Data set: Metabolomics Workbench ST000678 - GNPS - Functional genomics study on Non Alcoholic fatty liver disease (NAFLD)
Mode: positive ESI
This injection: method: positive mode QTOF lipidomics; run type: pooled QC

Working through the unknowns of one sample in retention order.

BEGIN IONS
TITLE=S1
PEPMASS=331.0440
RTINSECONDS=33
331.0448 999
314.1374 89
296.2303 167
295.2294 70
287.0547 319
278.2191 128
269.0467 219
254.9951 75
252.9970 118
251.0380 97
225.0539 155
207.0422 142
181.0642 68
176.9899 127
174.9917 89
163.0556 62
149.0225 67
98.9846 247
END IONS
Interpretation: Best ion formula, uncertain: C16H11O8+.

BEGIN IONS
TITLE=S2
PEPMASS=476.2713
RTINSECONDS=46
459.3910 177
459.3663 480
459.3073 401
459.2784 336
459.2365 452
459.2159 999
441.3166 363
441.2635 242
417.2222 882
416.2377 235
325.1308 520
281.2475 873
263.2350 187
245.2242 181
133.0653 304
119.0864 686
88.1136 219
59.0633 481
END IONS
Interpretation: Small ions: 119.0864 C9H11+.

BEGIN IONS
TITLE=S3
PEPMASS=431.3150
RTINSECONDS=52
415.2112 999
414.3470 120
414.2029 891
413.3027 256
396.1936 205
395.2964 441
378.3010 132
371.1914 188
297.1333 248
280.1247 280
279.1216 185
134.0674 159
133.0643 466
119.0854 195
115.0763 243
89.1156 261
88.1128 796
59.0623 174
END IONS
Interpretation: Best ion formula, uncertain: C27H43O4+. The call may need more than this one scan.

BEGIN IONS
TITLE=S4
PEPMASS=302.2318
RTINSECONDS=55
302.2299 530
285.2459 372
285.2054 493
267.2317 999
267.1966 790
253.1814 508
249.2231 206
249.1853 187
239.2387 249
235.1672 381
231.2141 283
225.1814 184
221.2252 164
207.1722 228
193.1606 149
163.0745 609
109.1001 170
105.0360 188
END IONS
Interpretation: Best ion formula, uncertain: C16H32NO4+.

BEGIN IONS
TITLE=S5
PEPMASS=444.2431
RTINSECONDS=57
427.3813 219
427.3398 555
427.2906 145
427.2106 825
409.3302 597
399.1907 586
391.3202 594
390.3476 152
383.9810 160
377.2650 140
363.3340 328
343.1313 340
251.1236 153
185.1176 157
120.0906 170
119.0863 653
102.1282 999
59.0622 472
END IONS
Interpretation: Small ions: 119.0863 C9H11+, 102.1282 C6H16N+.

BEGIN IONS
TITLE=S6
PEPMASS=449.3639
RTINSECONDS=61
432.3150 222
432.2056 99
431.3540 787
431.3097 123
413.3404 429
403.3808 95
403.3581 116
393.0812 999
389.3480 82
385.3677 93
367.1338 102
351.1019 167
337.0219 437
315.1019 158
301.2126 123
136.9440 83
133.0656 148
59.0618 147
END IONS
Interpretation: Losses from the precursor: H2O to 431.3540, CH2O2 to 403.3581.

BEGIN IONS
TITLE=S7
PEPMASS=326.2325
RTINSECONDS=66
326.2335 219 C18H32NO4+ precursor
309.2040 999 C18H29O4+ (loss of NH3)
294.2144 65
291.2382 74
285.1656 36
277.1805 448 C17H25O3+ (loss of CH7NO)
259.1708 39
253.1431 53 C14H21O4+ (loss of C4H11N)
221.1168 105
217.1717 35
209.1178 180 C12H17O3+
203.1042 60
199.1463 60
193.1171 52
175.1072 45
161.0962 52 C11H13O+
147.1208 45
133.1000 71
END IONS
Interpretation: Best ion formula, uncertain: C18H32NO4+. The call may need more than this one scan.

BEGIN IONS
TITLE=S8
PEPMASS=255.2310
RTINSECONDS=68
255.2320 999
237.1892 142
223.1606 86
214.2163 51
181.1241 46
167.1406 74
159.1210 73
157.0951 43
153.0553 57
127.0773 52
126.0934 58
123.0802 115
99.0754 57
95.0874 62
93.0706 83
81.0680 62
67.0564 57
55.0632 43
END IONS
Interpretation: Best ion formula, uncertain: C16H31O2+. A better scan would help confirm this.
